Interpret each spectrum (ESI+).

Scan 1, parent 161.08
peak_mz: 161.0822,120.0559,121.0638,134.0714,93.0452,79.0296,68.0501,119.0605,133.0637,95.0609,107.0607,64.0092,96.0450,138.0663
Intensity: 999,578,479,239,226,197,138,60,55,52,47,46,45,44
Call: Small ions: 107.0607 C6H7N2+, 96.0450 C5H6NO+, 95.0609 C5H7N2+, 93.0452 C5H5N2+, 79.0296 C4H3N2+, 68.0501 C4H6N+. It comes off at 9.7 min.

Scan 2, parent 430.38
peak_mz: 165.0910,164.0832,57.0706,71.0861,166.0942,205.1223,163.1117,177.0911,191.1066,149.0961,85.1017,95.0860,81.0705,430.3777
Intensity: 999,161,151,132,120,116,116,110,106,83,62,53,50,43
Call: Small ions: 163.1117 C11H15O+, 149.0961 C10H13O+, 95.0860 C7H11+, 85.1017 C6H13+, 71.0861 C5H11+. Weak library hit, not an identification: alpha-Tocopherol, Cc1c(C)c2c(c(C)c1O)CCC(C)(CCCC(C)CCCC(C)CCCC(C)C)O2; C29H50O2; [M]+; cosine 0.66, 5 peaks. It comes off at 9.7 min.

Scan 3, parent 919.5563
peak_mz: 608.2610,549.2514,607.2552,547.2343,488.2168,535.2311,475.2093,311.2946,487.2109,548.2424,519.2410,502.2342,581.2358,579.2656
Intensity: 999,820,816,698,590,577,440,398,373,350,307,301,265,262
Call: No annotation. It comes off at 9.7 min.

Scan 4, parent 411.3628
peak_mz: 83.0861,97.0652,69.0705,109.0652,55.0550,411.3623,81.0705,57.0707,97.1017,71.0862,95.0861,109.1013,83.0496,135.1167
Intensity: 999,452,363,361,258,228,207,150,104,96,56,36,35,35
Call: Small ions: 109.0652 C7H9O+, 97.1017 C7H13+, 97.0652 C6H9O+, 95.0861 C7H11+, 83.0861 C6H11+, 81.0705 C6H9+, 71.0862 C5H11+, 69.0705 C5H9+. It comes off at 9.7 min.

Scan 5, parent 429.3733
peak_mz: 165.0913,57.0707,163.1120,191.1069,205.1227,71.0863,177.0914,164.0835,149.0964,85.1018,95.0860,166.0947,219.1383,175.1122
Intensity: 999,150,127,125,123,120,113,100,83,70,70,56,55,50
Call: Small ions: 163.1120 C11H15O+, 149.0964 C10H13O+, 95.0860 C7H11+, 85.1018 C6H13+. It comes off at 9.7 min.

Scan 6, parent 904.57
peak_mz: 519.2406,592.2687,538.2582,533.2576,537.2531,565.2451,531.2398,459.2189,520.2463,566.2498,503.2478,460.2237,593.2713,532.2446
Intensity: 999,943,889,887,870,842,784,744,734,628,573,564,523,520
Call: Ion formula probably C55H75N4O7+. The selected precursor is its M+1 isotope peak. It comes off at 9.7 min.

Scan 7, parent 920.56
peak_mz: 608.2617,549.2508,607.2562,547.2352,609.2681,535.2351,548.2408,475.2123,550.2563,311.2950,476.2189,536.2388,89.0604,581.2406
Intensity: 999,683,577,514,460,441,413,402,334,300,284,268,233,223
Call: C55H75N4O8+; most likely C55H74N4O8 as [M+H]+. No structure assigned. The selected precursor is its M+1 isotope peak. It comes off at 9.7 min.

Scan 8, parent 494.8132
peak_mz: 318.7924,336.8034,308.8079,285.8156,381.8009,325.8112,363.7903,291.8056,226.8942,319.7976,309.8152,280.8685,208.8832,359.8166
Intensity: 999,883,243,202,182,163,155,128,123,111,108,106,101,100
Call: Reads as inorganic or metal-containing ion. It comes off at 9.8 min.

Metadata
Sample origin: Euphorbiaceae
MS platform: Q-Exactive Plus
Preparation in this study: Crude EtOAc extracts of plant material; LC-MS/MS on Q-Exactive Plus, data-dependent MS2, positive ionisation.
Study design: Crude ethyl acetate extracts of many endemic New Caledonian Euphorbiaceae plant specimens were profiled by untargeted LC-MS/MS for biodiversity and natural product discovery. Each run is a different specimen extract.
Material: plant crude extract
Method: Q-Exactive Plus, ddMS2, positive mode
Extract: ethyl acetate
Setting: New Caledonia
Study: New Caledonian Euphorbiaceae part2
